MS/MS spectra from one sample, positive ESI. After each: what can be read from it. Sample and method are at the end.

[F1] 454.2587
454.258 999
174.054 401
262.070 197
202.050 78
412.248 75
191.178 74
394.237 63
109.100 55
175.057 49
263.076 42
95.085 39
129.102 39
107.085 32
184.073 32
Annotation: Best ion formula, uncertain: C27H36NO5+. (p = 0.66). Elutes at 14.7 min.
Peak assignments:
- 95.085 = C7H11+
- 107.085 = C8H11+
- 109.100 = C8H13+
- 174.054 = C10H8NO2+
- 202.050 = C11H8NO3+
- 262.070 = C13H12NO5+ (C14H24 lost)
- 394.237 = C25H32NO3+ (C2H4O2 lost)
- 412.248 = C25H34NO4+ (C2H2O lost)
- 454.258 = precursor

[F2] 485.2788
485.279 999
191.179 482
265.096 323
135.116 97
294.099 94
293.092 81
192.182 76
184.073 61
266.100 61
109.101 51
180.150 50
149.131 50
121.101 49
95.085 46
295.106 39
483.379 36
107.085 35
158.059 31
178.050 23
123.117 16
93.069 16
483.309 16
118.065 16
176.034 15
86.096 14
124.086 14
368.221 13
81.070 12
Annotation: Low-mass fragments fit 135.116 C10H15+, 109.101 C8H13+, 107.085 C8H11+, 95.085 C7H11+. No formula scored well. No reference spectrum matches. Elutes at 14.5 min.

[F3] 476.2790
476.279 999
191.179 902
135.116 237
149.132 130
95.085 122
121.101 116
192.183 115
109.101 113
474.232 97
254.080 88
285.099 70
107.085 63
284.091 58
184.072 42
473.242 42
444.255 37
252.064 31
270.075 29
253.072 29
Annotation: Ranked ion formulas (unconfirmed): C30H38NO4+ (score 0.60, explains 85%). The first would be C30H37NO4 as [M+H]+. If C30H38NO4+: peaks explained: 444.255 C29H34NO3+, 284.091 C16H14NO4+, 254.080 C15H12NO3+, 149.132 C11H17+, 135.116 C10H15+, 121.101 C9H13+, 109.101 C8H13+, 107.085 C8H11+, 95.085 C7H11+. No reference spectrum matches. Elutes at 15.0 min.

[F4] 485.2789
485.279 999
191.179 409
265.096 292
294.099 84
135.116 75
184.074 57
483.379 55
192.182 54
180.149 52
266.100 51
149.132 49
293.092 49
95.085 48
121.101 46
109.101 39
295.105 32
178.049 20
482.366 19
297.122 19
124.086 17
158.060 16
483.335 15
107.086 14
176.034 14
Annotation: Low-mass fragments fit 149.132 C11H17+, 121.101 C9H13+, 109.101 C8H13+, 95.085 C7H11+. No formula scored well. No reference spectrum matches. Elutes at 14.5 min.

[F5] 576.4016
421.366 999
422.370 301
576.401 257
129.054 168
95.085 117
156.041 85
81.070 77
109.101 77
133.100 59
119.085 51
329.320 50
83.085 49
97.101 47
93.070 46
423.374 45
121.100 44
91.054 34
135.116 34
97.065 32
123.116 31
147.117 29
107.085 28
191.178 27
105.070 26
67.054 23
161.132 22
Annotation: Best ion formula, uncertain: C30H59NO7P+. (p = 0.61). Elutes at 14.6 min.
Peak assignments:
- 81.070 = C6H9+
- 83.085 = C6H11+
- 93.070 = C7H9+
- 95.085 = C7H11+
- 97.101 = C7H13+
- 109.101 = C8H13+
- 119.085 = C9H11+
- 121.100 = C9H13+
- 129.054 = C6H9O3+
- 133.100 = C10H13+
- 156.041 = C3H11NO4P+
- 329.320 = C24H41+
- 421.366 = C27H49O3+ (C3H10NO4P lost)
- 576.401 = precursor

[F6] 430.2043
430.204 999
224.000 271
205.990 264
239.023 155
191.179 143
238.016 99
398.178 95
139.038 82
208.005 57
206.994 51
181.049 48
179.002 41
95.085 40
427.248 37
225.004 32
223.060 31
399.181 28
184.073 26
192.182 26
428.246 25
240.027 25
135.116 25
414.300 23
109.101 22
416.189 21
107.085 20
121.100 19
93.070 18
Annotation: Mass differences fit CH4O to 398.178. Low-mass fragments fit 109.101 C8H13+, 95.085 C7H11+, 93.070 C7H9+. Ranked ion formulas (unconfirmed): C18H33NNaO9+ (score 0.09, explains 84%). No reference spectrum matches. Elutes at 14.6 min.

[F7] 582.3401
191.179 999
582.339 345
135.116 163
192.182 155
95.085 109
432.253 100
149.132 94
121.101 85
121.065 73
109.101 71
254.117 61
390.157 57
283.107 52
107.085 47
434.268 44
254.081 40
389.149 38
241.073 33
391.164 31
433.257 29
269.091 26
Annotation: Low-mass fragments fit 149.132 C11H17+, 135.116 C10H15+, 121.101 C9H13+, 109.101 C8H13+, 95.085 C7H11+. Ranked ion formulas (unconfirmed): C34H48NO7+ (score 0.20, explains 93%). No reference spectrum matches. Elutes at 14.9 min.

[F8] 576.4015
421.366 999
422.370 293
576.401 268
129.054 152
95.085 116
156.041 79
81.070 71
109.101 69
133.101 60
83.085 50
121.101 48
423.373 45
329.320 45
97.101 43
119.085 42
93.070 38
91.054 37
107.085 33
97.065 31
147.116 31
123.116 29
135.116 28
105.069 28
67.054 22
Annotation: Best ion formula, uncertain: C30H59NO7P+. (p = 0.61). Elutes at 14.7 min.
Peak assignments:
- 81.070 = C6H9+
- 83.085 = C6H11+
- 95.085 = C7H11+
- 97.101 = C7H13+
- 109.101 = C8H13+
- 119.085 = C9H11+
- 121.101 = C9H13+
- 129.054 = C6H9O3+
- 133.101 = C10H13+
- 156.041 = C3H11NO4P+
- 329.320 = C24H41+
- 421.366 = C27H49O3+ (C3H10NO4P lost)
- 576.401 = precursor

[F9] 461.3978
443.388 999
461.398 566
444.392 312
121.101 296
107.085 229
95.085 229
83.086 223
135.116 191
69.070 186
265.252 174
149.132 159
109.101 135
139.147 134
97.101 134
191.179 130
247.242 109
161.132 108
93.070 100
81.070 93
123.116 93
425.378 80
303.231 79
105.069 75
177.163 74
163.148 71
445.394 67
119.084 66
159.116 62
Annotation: C30H53O3+; most likely C30H52O3 as [M+H]+. No structure assigned. (p = 0.85). Elutes at 14.9 min.
Peak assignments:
- 69.070 = C5H9+
- 81.070 = C6H9+
- 83.086 = C6H11+
- 93.070 = C7H9+
- 95.085 = C7H11+
- 97.101 = C7H13+
- 105.069 = C8H9+
- 107.085 = C8H11+
- 109.101 = C8H13+
- 119.084 = C9H11+
- 121.101 = C9H13+
- 123.116 = C9H15+
- 135.116 = C10H15+
- 139.147 = C10H19+
- 149.132 = C11H17+
- 159.116 = C12H15+
- 161.132 = C12H17+
- 163.148 = C12H19+
- 177.163 = C13H21+
- 247.242 = C18H31+
- 265.252 = C18H33O+ (C12H20O2 lost)
- 303.231 = C20H31O2+ (C10H22O lost)
- 425.378 = C30H49O+ (2 H2O lost)
- 443.388 = C30H51O2+ (H2O lost)
- 461.398 = precursor

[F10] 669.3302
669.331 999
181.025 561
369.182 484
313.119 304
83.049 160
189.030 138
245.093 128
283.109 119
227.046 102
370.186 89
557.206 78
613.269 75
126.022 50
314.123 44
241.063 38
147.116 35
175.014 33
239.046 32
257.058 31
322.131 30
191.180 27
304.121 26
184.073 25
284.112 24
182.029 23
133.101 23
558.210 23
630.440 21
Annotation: Best ion formula, uncertain: C34H55O9P2+. (p = 0.57). Elutes at 14.8 min.
Peak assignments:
- 83.049 = C5H7O+
- 133.101 = C10H13+
- 147.116 = C11H15+
- 175.014 = C6H8O4P+
- 181.025 = C5H10O5P+
- 189.030 = C7H10O4P+
- 227.046 = C10H12O4P+
- 239.046 = C11H12O4P+
- 241.063 = C11H14O4P+
- 245.093 = C11H18O4P+
- 283.109 = C14H20O4P+
- 313.119 = C15H22O5P+
- 369.182 = C19H30O5P+
- 557.206 = C26H39O9P2+ (C8H16 lost)
- 613.269 = C30H47O9P2+ (C4H8 lost)
- 669.331 = precursor

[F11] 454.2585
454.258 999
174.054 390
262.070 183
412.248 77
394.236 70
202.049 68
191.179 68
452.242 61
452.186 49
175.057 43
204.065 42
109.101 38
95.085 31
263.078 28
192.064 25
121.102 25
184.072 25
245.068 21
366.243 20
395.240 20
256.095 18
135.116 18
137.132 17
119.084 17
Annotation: Best ion formula, uncertain: C27H36NO5+. (p = 0.66). Elutes at 14.7 min.
Peak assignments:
- 95.085 = C7H11+
- 109.101 = C8H13+
- 119.084 = C9H11+
- 121.102 = C9H13+
- 135.116 = C10H15+
- 137.132 = C10H17+
- 174.054 = C10H8NO2+
- 192.064 = C10H10NO3+
- 202.049 = C11H8NO3+
- 204.065 = C11H10NO3+
- 256.095 = C15H14NO3+ (C12H22O2 lost)
- 262.070 = C13H12NO5+ (C14H24 lost)
- 366.243 = C24H32NO2+ (C3H4O3 lost)
- 394.236 = C25H32NO3+ (C2H4O2 lost)
- 412.248 = C25H34NO4+ (C2H2O lost)
- 454.258 = precursor

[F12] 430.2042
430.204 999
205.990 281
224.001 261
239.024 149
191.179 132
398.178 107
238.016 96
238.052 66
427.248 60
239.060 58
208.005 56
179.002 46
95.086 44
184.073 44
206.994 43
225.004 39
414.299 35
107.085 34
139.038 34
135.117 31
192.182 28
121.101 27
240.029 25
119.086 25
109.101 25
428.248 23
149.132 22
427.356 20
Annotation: Mass differences fit CH4O to 398.178. Low-mass fragments fit 135.117 C10H15+, 121.101 C9H13+, 119.086 C9H11+, 109.101 C8H13+, 107.085 C8H11+, 95.086 C7H11+. No formula scored well. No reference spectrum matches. Elutes at 14.7 min.

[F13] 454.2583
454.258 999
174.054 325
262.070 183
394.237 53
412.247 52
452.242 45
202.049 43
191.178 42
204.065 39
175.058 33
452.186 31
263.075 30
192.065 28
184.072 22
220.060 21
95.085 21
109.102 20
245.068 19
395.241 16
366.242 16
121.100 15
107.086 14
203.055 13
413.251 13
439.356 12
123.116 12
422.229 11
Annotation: Best ion formula, uncertain: C27H36NO5+. (p = 0.66). Elutes at 14.6 min.
Peak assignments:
- 95.085 = C7H11+
- 107.086 = C8H11+
- 109.102 = C8H13+
- 121.100 = C9H13+
- 174.054 = C10H8NO2+
- 192.065 = C10H10NO3+
- 202.049 = C11H8NO3+
- 204.065 = C11H10NO3+
- 220.060 = C11H10NO4+
- 262.070 = C13H12NO5+ (C14H24 lost)
- 366.242 = C24H32NO2+ (C3H4O3 lost)
- 394.237 = C25H32NO3+ (C2H4O2 lost)
- 412.247 = C25H34NO4+ (C2H2O lost)
- 454.258 = precursor

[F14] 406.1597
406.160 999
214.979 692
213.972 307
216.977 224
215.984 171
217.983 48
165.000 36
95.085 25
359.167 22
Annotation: Ranked ion formulas (unconfirmed): C15H30NNaO8P+ (score 0.22, explains 100%). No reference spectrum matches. Elutes at 14.7 min.

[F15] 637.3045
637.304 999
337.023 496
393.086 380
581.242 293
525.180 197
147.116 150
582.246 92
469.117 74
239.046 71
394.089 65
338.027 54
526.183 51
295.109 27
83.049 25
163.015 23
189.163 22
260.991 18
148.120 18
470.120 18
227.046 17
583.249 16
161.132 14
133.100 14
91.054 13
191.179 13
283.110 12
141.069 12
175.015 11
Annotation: Best ion formula, uncertain: C33H51O8P2+. (p = 0.58). Elutes at 15.0 min.
Ranked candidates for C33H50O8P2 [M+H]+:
- 0.47 CC(C)(C)c1ccc(OP2(=O)OCC3(CO2)COP(=O)(Oc2ccc(C(C)(C)C)cc2C(C)(C)C)OC3)c(C(C)(C)C)c1
- 0.53 not listed
Peak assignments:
- 83.049 = C5H7O+
- 147.116 = C11H15+
- 163.015 = C5H8O4P+
- 189.163 = C14H21+
- 239.046 = C11H12O4P+
- 337.023 = C11H15O8P2+
- 393.086 = C15H23O8P2+
- 469.117 = C21H27O8P2+ (C12H24 lost)
- 525.180 = C25H35O8P2+ (C8H16 lost)
- 581.242 = C29H43O8P2+ (C4H8 lost)
- 637.304 = precursor

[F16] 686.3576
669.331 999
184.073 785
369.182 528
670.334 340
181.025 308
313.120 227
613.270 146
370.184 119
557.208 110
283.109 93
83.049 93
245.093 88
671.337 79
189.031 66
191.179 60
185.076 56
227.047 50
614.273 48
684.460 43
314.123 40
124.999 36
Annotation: Best ion formula, uncertain: C34H58NO9P2+. (p = 0.80). Elutes at 14.8 min.
Peak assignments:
- 83.049 = C5H7O+
- 181.025 = C5H10O5P+
- 184.073 = C5H15NO4P+
- 189.031 = C7H10O4P+
- 245.093 = C11H18O4P+
- 283.109 = C14H20O4P+
- 557.208 = C26H39O9P2+ (C8H19N lost)
- 613.270 = C30H47O9P2+ (C4H11N lost)
- 669.331 = C34H55O9P2+ (NH3 lost)

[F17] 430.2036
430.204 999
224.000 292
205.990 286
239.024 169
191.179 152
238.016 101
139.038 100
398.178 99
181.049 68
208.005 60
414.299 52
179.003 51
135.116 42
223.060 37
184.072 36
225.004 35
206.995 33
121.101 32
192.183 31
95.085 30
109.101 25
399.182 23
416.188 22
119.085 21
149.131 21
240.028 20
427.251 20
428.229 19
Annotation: Mass differences fit CH4O to 398.178. Low-mass fragments fit 135.116 C10H15+, 121.101 C9H13+, 109.101 C8H13+, 95.085 C7H11+. No formula scored well. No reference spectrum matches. Elutes at 14.6 min.

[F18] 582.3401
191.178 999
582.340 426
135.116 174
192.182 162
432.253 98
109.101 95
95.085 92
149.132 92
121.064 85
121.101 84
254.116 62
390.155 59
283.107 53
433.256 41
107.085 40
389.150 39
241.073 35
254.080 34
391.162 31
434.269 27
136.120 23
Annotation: Low-mass fragments fit 121.101 C9H13+, 109.101 C8H13+, 95.085 C7H11+. No formula scored well. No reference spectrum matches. Elutes at 14.9 min.

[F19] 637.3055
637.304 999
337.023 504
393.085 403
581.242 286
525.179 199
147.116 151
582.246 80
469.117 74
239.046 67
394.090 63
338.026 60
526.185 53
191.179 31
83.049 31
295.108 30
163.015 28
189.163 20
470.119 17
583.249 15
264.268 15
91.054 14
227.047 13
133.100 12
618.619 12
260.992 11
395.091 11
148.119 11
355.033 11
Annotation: Best ion formula, uncertain: C33H51O8P2+. (p = 0.58). Elutes at 15.0 min.
Ranked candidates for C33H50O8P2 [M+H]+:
- 0.47 CC(C)(C)c1ccc(OP2(=O)OCC3(CO2)COP(=O)(Oc2ccc(C(C)(C)C)cc2C(C)(C)C)OC3)c(C(C)(C)C)c1
- 0.53 not listed
Peak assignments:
- 83.049 = C5H7O+
- 147.116 = C11H15+
- 163.015 = C5H8O4P+
- 337.023 = C11H15O8P2+
- 393.085 = C15H23O8P2+
- 469.117 = C21H27O8P2+ (C12H24 lost)
- 525.179 = C25H35O8P2+ (C8H16 lost)
- 581.242 = C29H43O8P2+ (C4H8 lost)
- 637.304 = precursor

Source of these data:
Organism or sample type: Smenospongia (sponge)
Extract: dichloromethane-methanol (1:1)
Material: frozen sponge tissue
Method: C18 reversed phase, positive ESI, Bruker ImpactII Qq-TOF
Setting: Florida Keys
Dataset: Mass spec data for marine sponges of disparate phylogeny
Keywords: Marine sponge, Natural products
